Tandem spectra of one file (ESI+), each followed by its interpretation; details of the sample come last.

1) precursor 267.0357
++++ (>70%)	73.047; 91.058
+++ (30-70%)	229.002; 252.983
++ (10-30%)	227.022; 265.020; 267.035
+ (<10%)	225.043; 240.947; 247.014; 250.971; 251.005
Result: Reads as metal adduct ion. A better scan would help confirm this. RT = 14.6 min

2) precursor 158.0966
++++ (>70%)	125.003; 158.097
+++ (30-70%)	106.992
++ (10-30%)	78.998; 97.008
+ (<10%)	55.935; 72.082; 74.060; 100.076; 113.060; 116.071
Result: Ion formula C11H12N+; adduct and structure open. A better scan would help confirm this. Some main peaks are unassigned, so the spectrum may be mixed. RT = 14.5 min

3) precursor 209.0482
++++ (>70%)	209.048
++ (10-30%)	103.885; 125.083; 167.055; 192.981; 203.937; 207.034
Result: Reads as siloxane background ion. A better scan would help confirm this. RT = 14.5 min

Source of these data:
MS platform: Q Exactive HF
Preparation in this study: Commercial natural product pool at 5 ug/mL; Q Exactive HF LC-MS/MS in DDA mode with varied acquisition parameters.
Material: commercial natural products pool
Dose: 5 ug/mL
Method: DDA, apex trigger off
Title: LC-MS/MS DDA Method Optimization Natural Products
Tags: Natural compounds, Parameters, DDA
